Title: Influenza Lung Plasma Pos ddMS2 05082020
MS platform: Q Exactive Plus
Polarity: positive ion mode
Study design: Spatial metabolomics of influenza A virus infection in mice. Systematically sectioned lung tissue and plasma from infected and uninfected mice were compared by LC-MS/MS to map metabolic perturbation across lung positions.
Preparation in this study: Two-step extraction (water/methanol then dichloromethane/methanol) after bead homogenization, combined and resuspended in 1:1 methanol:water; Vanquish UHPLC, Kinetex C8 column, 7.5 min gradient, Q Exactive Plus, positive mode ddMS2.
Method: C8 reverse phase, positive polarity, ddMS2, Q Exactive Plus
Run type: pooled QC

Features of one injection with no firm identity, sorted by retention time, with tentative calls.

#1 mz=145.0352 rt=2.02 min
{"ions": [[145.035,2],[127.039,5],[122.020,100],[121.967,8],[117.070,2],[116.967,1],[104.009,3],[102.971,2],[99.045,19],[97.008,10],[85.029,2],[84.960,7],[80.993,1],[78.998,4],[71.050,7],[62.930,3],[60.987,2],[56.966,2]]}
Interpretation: Formula: undetermined. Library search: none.

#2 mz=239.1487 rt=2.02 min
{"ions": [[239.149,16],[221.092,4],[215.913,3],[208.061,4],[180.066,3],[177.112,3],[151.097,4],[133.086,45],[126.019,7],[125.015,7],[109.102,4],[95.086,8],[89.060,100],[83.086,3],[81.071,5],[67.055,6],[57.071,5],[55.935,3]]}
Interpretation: Main product ions: 133.086 C6H13O3+, 95.086 C7H11+, 89.060 C4H9O2+, 81.071 C6H9+, 67.055 C5H7+, 57.071 C4H9+. Likely pentaethylene glycol, OCCOCCOCCOCCOCCO (C10H22O6, [M+H]+). Class: Organooxygen compounds. Estimated probability 0.86.
Candidates for C10H22O6 [M+H]+, with the chance of each: pentaethylene glycol, OCCOCCOCCOCCOCCO (0.86) | other (0.14)

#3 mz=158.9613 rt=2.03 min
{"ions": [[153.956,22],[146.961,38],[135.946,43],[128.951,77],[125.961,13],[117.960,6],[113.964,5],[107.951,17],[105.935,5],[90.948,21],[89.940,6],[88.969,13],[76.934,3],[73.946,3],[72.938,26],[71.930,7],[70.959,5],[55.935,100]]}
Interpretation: Likely inorganic or metal-containing ion. Estimated probability 0.80.

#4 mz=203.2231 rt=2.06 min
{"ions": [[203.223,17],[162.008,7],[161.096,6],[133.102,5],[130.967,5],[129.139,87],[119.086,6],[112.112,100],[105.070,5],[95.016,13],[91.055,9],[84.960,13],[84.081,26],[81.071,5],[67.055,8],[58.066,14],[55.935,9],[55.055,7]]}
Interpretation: Likely Spermine, NCCCNCCCCNCCCN (C10H26N4, [M+H]+). Class: Organonitrogen compounds. Estimated probability 0.88.
Candidates for C10H26N4 [M+H]+, with the chance of each: Spermine, NCCCNCCCCNCCCN (0.88) | other (0.12)

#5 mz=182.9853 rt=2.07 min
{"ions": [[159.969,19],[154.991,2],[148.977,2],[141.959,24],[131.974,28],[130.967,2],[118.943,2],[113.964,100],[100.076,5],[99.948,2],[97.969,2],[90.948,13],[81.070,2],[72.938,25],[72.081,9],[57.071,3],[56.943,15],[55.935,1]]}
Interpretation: Likely inorganic or metal-containing ion. Estimated probability 0.80.

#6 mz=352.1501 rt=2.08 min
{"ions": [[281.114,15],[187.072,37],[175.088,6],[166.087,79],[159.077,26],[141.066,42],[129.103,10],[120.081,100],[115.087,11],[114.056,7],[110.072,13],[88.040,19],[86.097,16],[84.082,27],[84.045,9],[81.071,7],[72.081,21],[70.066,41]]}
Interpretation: Tentatively Ala-Asp-Phe, CC(N)C(=O)NC(CC(=O)O)C(=O)NC(Cc1ccccc1)C(=O)O or a related isomer (C16H21N3O6, [M+H]+). Estimated probability 0.67.
Candidates for C16H21N3O6 [M+H]+, with the chance of each: Ala-Asp-Phe, CC(N)C(=O)NC(CC(=O)O)C(=O)NC(Cc1ccccc1)C(=O)O (0.67) | other (0.33)

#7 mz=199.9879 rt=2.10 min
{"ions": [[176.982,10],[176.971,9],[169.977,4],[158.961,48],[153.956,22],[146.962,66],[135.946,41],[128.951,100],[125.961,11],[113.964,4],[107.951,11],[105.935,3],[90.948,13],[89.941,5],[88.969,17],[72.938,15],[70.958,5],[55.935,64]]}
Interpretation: Likely inorganic or metal-containing ion. Estimated probability 0.80.

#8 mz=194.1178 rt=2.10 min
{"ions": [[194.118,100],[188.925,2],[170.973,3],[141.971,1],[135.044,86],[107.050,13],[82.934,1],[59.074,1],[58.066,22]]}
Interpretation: Losses from the precursor: C3H9N to 135.044. Fragment formulas: 135.044 C8H7O2+, 107.050 C7H7O+, 58.066 C3H8N+. C11H16NO2+; most likely C11H16NO2 as [M]+. No structure assigned. Estimated probability 0.88.
Candidates for C11H16NO2 [M]+, with the chance of each: (4-carboxyphenyl)methyl-trimethylazanium, C[N+](C)(C)Cc1ccc(C(=O)O)cc1 (0.57) | (3-carboxyphenyl)methyl-trimethylazanium, C[N+](C)(C)Cc1cccc(C(=O)O)c1 (0.06) | other (0.37)

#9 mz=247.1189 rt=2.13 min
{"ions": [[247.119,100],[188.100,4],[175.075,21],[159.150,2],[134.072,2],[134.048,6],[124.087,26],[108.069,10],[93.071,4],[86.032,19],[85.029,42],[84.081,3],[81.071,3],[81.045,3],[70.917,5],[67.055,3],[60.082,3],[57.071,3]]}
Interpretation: C12H15N4O2+; most likely C12H14N4O2 as [M+H]+. No structure assigned. A better scan would help confirm this. Estimated probability 0.80.
Candidates for C12H14N4O2 [M+H]+, with the chance of each: 4-N-(2,6-dimethoxypyrimidin-4-yl)benzene-1,4-diamine, COc1cc(Nc2ccc(N)cc2)nc(OC)n1 (0.44) | other (0.56)

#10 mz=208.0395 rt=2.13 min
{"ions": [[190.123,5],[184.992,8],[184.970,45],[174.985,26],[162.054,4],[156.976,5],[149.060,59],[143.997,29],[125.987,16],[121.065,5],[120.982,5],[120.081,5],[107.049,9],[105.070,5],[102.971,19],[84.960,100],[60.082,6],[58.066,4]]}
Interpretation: Probably not a sample metabolite as such: calcium adduct ion, CaC7H10N3O2+. Estimated probability 0.66.

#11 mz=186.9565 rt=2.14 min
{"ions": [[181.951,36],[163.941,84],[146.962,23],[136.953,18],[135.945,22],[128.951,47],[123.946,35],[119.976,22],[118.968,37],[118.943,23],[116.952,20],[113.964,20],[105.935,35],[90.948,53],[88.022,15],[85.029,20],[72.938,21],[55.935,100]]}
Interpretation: Likely inorganic or metal-containing ion. Estimated probability 0.80.

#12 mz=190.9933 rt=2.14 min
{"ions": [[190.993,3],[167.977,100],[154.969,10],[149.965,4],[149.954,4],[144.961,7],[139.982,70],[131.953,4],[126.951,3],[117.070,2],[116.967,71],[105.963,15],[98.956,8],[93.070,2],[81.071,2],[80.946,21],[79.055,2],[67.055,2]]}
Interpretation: Likely inorganic or metal-containing ion. Estimated probability 0.80.

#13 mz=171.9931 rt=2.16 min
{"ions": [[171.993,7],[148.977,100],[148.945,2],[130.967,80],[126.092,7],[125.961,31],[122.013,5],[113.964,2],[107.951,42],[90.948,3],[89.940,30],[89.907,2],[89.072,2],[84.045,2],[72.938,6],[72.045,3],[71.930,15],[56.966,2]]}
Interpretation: Likely inorganic or metal-containing ion. Estimated probability 0.80.

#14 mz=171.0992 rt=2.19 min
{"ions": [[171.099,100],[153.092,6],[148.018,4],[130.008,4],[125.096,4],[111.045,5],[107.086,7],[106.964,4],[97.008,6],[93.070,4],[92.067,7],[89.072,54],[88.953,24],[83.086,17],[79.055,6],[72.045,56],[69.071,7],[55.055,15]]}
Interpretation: Best ion formula, uncertain: C7H16NaO3+. This ion alone may not settle the call.

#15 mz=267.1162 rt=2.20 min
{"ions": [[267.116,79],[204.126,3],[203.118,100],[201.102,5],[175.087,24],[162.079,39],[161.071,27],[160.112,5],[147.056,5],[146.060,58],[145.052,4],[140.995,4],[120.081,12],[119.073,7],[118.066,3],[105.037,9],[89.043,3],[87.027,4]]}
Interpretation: Best ion formula, uncertain: C13H19N2O2S+. A better scan would help confirm this. Estimated probability 0.68.
